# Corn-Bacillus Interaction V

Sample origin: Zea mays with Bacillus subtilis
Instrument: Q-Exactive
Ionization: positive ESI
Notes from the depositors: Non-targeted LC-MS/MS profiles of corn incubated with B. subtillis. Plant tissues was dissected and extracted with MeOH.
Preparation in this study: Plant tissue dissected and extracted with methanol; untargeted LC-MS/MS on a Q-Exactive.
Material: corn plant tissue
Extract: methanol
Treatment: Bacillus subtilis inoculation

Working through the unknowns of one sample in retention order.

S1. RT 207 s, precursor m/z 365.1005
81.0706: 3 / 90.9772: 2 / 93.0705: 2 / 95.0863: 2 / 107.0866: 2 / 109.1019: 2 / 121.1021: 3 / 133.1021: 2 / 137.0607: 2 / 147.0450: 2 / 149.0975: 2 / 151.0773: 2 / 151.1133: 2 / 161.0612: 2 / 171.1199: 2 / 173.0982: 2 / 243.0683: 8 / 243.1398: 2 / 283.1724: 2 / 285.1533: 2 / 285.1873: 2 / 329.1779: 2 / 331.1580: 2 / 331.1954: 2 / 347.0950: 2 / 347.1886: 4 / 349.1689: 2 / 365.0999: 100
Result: By mass alone: 121.1021 C9H13+, 95.0863 C7H11+, 81.0706 C6H9+. Formula: undetermined. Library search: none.

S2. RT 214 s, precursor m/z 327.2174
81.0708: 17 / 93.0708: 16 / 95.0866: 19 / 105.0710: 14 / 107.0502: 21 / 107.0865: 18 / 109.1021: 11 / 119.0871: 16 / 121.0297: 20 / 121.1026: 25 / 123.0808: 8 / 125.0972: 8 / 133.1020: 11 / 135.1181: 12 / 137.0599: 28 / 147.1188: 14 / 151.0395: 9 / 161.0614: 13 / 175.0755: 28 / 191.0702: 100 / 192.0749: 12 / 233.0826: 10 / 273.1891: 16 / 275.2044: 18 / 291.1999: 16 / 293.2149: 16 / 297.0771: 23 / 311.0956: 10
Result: Fragments: 175.0755 C11H11O2+, 137.0599 C8H9O2+, 107.0865 C8H11+, 95.0866 C7H11+. The ion is C18H31O5+.

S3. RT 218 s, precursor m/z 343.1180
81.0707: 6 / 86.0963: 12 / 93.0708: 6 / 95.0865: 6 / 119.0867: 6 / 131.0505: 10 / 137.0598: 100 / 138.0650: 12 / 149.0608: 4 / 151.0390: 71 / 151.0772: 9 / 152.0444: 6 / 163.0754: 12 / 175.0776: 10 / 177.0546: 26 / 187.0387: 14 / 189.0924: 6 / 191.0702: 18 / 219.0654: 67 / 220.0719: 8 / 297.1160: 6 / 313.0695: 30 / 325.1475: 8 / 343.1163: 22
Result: By mass alone: 95.0865 C7H11+, 93.0708 C7H9+, 86.0963 C5H12N+. Formula: undetermined. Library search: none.

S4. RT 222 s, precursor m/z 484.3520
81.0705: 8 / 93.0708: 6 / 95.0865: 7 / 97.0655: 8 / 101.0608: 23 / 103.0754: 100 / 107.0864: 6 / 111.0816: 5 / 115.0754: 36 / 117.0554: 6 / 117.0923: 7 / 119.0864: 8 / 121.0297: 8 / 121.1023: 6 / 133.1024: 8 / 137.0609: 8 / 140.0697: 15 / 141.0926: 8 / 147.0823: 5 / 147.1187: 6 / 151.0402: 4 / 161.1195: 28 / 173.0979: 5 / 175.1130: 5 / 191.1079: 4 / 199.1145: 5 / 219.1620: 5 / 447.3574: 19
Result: By mass alone: 119.0864 C9H11+, 97.0655 C6H9O+, 81.0705 C6H9+. Formula: undetermined. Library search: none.

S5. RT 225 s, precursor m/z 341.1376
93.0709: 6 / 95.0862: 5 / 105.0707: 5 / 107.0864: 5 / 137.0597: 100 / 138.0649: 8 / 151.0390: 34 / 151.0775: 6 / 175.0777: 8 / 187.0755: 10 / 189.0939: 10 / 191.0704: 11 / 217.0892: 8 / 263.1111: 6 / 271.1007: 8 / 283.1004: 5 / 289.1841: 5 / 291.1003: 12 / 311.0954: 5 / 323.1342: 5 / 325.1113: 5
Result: Ion formula probably C20H21O5+. This spectrum alone may not be enough to confirm it. Confidence 0.61.
Structure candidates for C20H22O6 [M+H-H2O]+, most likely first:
- 0.09 Dehydrodiconiferyl alcohol, COc1cc(C2Oc3c(OC)cc(C=CCO)cc3C2CO)ccc1O
- 0.06 pinoresinol, COc1cc(C2OCC3C(c4ccc(O)c(OC)c4)OCC23)ccc1O
- 0.85 none of these

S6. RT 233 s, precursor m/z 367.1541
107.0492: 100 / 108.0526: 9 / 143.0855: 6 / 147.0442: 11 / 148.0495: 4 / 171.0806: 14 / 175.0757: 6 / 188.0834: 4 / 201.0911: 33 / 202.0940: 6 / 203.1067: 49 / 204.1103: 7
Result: Fragment formulas: 203.1067 C13H15O2+, 201.0911 C13H13O2+, 175.0757 C11H11O2+, 171.0806 C12H11O+, 147.0442 C9H7O2+, 107.0492 C7H7O+. Ion formula probably C22H23O5+. Confidence 0.74.

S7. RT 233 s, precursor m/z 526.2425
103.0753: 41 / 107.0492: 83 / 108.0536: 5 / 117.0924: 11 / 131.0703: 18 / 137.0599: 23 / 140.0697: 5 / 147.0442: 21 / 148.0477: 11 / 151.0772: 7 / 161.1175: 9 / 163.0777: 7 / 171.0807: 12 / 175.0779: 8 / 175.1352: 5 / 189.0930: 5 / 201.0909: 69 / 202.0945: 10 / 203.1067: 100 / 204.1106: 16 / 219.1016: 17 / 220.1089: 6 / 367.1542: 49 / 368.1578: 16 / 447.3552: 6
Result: Likely formula C29H32O8 ([M+NH4]+, ion C29H36NO8+). A better scan would help confirm this. Confidence 0.78.

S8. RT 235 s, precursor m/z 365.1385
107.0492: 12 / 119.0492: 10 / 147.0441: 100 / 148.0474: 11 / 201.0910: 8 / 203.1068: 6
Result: Peaks explained: 147.0441 C9H7O2+, 107.0492 C7H7O+. Ion formula probably C22H21O5+. Confidence 0.84.
